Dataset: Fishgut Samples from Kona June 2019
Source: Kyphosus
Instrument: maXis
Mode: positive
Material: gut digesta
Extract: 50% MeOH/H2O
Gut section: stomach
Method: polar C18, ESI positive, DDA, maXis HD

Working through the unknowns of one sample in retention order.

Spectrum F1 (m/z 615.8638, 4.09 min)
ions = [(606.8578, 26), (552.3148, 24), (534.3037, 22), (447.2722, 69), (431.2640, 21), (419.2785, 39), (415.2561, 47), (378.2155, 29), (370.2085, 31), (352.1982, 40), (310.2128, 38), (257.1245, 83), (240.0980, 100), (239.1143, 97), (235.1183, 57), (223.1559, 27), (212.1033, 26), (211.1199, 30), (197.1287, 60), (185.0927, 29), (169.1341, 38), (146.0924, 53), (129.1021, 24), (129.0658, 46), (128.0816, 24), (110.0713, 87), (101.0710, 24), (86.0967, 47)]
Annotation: By mass alone: 169.1341 C9H17N2O+, 146.0924 C5H12N3O2+, 129.0658 C5H9N2O2+, 128.0816 C5H10N3O+, 110.0713 C5H8N3+, 101.0710 C4H9N2O+, 86.0967 C5H12N+. No confident formula. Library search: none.

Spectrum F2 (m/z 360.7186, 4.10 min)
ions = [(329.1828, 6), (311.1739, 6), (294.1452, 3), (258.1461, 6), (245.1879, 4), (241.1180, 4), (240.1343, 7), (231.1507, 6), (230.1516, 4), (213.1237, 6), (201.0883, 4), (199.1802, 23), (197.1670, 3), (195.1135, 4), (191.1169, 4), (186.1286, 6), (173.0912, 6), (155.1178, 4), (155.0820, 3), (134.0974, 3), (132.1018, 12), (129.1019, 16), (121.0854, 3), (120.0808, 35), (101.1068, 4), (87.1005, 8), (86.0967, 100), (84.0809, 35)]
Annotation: By mass alone: 86.0967 C5H12N+, 84.0809 C5H10N+. No confident formula. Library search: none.

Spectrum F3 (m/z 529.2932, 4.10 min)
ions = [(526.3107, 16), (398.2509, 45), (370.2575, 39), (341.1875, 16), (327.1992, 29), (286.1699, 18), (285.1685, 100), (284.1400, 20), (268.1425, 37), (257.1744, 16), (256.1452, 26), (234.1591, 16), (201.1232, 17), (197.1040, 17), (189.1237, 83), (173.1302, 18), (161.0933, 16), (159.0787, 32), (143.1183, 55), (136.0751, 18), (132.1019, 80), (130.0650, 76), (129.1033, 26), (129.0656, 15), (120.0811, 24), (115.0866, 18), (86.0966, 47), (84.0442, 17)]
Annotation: By mass alone: 143.1183 C7H15N2O+, 130.0650 C9H8N+, 129.0656 C5H9N2O2+, 115.0866 C5H11N2O+, 86.0966 C5H12N+, 84.0442 C4H6NO+. No confident formula. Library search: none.

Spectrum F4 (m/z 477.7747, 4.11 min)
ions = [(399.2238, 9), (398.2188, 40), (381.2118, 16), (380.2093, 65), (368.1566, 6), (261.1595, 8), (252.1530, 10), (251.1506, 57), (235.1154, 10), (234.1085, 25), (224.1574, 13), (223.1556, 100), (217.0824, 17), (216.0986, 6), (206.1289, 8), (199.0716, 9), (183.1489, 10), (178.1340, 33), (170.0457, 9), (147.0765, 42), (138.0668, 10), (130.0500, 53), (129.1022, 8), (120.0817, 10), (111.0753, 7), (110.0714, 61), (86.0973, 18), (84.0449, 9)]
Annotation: By mass alone: 147.0765 C5H11N2O3+, 130.0500 C5H8NO3+, 86.0973 C5H12N+, 84.0449 C4H6NO+. No confident formula. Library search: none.

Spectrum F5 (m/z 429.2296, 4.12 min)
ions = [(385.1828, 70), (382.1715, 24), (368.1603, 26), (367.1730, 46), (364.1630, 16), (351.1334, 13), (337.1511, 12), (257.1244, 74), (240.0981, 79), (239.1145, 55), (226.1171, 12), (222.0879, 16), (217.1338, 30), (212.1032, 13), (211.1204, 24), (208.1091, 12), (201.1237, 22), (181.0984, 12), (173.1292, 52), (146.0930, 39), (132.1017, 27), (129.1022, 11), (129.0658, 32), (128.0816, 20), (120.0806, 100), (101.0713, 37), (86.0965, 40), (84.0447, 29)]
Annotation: By mass alone: 129.0658 C5H9N2O2+, 128.0816 C5H10N3O+, 101.0713 C4H9N2O+, 86.0965 C5H12N+, 84.0447 C4H6NO+. No confident formula. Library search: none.

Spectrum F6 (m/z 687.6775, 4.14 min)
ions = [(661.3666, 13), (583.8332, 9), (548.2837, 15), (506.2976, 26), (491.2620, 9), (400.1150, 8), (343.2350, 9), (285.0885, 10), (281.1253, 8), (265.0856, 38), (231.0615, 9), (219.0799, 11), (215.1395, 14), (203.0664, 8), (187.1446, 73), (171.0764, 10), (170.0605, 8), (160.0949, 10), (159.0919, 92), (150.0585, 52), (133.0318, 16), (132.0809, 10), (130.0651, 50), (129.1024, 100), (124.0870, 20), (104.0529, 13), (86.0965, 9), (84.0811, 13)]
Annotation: By mass alone: 171.0764 C7H11N2O3+, 159.0919 C10H11N2+, 132.0809 C9H10N+, 130.0651 C9H8N+, 124.0870 C6H10N3+, 86.0965 C5H12N+, 84.0811 C5H10N+. Ranked ion formulas (unconfirmed): C45H87N2O2+ (score 0.23, explains 46%). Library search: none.

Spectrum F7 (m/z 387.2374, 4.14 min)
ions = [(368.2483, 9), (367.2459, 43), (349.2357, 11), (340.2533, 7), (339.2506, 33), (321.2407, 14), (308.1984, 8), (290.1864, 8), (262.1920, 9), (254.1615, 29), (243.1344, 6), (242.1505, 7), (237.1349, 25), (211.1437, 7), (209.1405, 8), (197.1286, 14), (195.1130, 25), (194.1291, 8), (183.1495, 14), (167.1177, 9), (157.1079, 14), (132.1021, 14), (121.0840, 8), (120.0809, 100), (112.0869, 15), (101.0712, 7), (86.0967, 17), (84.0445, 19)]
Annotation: By mass alone: 157.1079 C6H13N4O+, 112.0869 C5H10N3+, 101.0712 C4H9N2O+, 86.0967 C5H12N+, 84.0445 C4H6NO+. No confident formula. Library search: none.

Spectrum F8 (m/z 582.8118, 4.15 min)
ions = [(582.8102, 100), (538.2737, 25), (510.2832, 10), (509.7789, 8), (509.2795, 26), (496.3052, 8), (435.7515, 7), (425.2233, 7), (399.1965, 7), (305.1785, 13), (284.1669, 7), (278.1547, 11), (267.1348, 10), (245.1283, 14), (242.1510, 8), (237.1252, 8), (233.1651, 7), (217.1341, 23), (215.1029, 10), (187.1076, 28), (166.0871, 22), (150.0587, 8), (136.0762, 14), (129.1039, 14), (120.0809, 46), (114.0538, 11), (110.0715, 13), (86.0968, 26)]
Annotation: By mass alone: 166.0871 C9H12NO2+, 136.0762 C8H10NO+, 86.0968 C5H12N+. No confident formula. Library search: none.

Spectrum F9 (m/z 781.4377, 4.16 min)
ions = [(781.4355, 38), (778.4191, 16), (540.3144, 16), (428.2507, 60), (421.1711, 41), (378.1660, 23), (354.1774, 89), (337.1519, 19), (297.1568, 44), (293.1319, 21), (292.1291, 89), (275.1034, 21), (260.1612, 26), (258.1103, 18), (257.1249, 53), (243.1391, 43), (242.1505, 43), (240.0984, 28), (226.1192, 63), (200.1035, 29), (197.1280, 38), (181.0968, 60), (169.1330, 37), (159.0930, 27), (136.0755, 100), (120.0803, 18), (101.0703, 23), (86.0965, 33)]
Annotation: By mass alone: 101.0703 C4H9N2O+, 86.0965 C5H12N+. No confident formula. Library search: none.

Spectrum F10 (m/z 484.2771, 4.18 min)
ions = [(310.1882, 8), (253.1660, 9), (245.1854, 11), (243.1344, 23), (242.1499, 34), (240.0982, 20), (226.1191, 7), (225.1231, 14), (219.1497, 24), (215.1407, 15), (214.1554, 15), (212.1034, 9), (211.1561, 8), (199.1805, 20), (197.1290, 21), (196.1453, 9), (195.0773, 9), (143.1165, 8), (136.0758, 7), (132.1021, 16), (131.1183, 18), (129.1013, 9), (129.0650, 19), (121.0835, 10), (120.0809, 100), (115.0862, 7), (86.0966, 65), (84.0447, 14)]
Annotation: By mass alone: 131.1183 C6H15N2O+, 115.0862 C5H11N2O+, 86.0966 C5H12N+, 84.0447 C4H6NO+. Ranked ion formulas (unconfirmed): C22H38N5O7+ (score 0.11, explains 92%). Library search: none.

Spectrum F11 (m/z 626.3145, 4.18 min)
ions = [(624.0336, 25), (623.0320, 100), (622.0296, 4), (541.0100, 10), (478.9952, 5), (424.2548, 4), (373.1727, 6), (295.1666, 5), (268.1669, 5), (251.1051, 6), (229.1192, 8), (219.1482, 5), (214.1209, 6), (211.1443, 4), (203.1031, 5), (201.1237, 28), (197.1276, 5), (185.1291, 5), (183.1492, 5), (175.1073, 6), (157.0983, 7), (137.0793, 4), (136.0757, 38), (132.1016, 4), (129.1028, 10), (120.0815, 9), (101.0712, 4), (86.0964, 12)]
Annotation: By mass alone: 86.0964 C5H12N+. No confident formula. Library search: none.

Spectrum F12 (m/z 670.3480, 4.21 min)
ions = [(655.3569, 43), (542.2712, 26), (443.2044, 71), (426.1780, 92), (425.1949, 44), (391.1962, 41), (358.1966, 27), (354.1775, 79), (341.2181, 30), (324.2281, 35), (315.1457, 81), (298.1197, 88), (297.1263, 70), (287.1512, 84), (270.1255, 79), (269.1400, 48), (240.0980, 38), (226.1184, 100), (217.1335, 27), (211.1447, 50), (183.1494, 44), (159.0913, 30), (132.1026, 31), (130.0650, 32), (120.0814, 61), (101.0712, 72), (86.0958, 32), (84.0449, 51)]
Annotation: By mass alone: 159.0913 C10H11N2+, 132.1026 C6H14NO2+, 130.0650 C9H8N+, 101.0712 C4H9N2O+, 86.0958 C5H12N+, 84.0449 C4H6NO+. No confident formula. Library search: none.

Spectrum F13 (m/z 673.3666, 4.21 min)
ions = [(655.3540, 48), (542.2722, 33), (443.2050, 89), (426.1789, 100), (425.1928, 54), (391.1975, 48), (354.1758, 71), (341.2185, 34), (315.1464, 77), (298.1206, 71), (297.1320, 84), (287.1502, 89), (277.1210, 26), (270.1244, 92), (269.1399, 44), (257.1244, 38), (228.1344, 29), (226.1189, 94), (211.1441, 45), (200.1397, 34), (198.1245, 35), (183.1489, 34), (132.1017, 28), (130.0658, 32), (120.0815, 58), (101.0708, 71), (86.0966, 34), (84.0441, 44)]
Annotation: Best ion formula, uncertain: C32H49N8O8+. Estimated probability 0.51.
Peak formulas, by exact mass: m/z 655.3540 C32H47N8O7+ | m/z 542.2722 C26H36N7O6+ | m/z 426.1789 C21H24N5O5+ | m/z 315.1464 C16H19N4O3+ | m/z 270.1244 C15H16N3O2+ | m/z 228.1344 C10H18N3O3+ | m/z 226.1189 C10H16N3O3+ | m/z 211.1441 C11H19N2O2+ | m/z 200.1397 C9H18N3O2+ | m/z 198.1245 C9H16N3O2+ | m/z 183.1489 C10H19N2O+ | m/z 132.1017 C6H14NO2+ | m/z 130.0658 C9H8N+ | m/z 101.0708 C4H9N2O+ | m/z 86.0966 C5H12N+ | m/z 84.0441 C4H6NO+

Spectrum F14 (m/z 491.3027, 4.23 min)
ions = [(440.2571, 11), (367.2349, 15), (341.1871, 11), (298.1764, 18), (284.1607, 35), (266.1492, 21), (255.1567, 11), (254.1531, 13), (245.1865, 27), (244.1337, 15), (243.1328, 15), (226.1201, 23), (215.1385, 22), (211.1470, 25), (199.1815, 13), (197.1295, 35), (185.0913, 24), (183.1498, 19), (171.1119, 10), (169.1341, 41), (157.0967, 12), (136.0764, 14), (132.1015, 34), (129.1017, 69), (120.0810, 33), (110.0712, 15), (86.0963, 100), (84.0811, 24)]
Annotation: By mass alone: 169.1341 C9H17N2O+, 136.0764 C8H10NO+, 110.0712 C5H8N3+, 86.0963 C5H12N+, 84.0811 C5H10N+. No confident formula. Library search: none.

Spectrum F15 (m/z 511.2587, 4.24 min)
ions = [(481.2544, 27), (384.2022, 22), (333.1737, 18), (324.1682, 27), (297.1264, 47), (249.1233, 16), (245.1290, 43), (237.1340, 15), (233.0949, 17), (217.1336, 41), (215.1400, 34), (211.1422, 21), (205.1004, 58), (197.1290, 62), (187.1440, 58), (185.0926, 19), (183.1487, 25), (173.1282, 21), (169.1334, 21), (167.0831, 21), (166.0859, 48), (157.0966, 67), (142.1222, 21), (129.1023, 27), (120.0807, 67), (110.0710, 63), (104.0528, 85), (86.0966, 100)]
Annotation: By mass alone: 110.0710 C5H8N3+, 86.0966 C5H12N+. No confident formula. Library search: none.

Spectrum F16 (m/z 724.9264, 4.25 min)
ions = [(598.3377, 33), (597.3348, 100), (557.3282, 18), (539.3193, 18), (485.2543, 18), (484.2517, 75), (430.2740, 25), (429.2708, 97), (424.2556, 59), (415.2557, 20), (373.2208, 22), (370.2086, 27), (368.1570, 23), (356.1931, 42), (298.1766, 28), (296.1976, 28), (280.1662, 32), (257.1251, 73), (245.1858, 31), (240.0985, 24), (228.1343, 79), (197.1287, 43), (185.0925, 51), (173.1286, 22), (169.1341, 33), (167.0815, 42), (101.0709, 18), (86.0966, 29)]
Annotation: By mass alone: 169.1341 C9H17N2O+, 101.0709 C4H9N2O+, 86.0966 C5H12N+. No confident formula. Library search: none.

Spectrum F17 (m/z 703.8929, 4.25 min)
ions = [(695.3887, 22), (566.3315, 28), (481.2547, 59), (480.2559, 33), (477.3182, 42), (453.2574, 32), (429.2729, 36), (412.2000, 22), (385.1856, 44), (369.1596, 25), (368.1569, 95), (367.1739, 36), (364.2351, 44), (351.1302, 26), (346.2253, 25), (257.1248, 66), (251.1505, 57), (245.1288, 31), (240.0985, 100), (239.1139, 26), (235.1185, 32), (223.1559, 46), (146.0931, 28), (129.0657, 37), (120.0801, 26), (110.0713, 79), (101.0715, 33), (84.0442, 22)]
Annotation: By mass alone: 129.0657 C5H9N2O2+, 110.0713 C5H8N3+, 101.0715 C4H9N2O+, 84.0442 C4H6NO+. No confident formula. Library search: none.

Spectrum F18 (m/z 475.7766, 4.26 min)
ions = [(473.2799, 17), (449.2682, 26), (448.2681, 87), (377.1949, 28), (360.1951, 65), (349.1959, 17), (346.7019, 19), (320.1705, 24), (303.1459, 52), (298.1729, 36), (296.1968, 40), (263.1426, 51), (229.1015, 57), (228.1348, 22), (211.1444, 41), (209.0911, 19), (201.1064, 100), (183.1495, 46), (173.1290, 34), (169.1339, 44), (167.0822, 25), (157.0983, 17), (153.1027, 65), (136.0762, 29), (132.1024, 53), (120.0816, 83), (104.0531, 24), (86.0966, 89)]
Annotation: By mass alone: 169.1339 C9H17N2O+, 153.1027 C8H13N2O+, 136.0762 C8H10NO+, 132.1024 C6H14NO2+, 86.0966 C5H12N+. No confident formula. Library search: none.

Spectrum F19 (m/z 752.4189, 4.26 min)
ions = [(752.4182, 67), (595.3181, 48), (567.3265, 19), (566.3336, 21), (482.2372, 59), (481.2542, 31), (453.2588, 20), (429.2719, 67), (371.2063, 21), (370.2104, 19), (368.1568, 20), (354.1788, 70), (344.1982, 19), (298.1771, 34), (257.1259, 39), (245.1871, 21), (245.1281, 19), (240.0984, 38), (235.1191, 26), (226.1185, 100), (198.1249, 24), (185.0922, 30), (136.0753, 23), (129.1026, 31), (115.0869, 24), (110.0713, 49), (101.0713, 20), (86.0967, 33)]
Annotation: By mass alone: 115.0869 C5H11N2O+, 110.0713 C5H8N3+, 101.0713 C4H9N2O+, 86.0967 C5H12N+. No confident formula. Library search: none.
